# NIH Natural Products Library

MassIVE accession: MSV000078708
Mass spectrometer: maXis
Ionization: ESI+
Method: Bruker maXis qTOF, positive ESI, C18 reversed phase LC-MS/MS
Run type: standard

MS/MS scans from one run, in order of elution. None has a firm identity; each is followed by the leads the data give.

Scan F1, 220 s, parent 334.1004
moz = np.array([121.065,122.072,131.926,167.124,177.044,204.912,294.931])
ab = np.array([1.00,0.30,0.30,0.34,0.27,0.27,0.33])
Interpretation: Ion formula probably C18H17NNaO4+. This ion alone may not settle the call. Confidence 0.68.

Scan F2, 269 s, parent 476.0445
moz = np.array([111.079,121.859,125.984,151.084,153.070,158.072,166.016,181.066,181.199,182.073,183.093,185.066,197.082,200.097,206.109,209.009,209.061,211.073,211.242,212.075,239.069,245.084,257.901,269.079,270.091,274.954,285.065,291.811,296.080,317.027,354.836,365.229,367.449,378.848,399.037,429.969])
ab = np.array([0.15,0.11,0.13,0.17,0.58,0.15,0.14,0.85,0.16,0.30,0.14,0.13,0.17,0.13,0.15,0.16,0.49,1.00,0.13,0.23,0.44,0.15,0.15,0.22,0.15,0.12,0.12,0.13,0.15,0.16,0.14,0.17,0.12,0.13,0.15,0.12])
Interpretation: Formula candidates: C20H14NO13+ (88% of fragment height).

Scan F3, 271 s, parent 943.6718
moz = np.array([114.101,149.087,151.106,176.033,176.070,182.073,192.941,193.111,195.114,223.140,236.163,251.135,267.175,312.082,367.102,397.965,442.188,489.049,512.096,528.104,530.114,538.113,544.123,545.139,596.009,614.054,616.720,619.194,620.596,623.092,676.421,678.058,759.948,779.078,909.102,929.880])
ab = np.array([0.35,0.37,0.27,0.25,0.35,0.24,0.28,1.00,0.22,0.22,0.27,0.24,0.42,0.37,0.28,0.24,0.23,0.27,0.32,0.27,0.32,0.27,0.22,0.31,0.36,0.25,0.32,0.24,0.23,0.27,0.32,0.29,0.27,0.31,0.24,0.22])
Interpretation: Small ions: 151.106 C5H15N2O3+, 114.101 C5H12N3+.

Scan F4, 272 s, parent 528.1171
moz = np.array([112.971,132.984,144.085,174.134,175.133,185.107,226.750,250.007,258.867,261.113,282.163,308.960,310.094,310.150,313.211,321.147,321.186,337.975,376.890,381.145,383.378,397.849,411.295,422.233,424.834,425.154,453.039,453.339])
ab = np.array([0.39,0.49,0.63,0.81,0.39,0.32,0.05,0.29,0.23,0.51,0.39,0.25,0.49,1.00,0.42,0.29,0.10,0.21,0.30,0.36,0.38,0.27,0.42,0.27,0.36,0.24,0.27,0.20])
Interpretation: Not annotated.

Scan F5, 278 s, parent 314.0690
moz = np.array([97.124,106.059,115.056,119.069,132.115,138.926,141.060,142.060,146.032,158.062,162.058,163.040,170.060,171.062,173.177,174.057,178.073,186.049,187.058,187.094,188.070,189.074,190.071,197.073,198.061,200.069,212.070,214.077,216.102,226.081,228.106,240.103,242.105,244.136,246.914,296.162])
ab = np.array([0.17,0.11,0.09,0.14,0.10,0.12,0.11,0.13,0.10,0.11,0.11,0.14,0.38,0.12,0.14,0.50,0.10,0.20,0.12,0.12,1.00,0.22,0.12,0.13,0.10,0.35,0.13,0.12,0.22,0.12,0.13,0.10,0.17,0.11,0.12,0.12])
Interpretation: Small ions: 142.060 C5H8N3O2+, 132.115 C5H14N3O+, 119.069 C5H11O3+.

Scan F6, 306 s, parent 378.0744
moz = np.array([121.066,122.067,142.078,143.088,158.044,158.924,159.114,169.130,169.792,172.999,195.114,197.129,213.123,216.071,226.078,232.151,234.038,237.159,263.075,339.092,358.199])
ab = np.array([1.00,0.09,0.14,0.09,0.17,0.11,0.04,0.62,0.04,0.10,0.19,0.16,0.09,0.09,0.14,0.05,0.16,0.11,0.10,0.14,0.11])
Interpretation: Unknown.

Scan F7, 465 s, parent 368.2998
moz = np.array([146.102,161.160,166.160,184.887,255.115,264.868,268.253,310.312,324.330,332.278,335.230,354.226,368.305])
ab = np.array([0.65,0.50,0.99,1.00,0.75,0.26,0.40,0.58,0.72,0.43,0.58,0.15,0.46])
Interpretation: Mass differences fit 2 H2O to 332.278. Small ions: 166.160 C11H20N+.
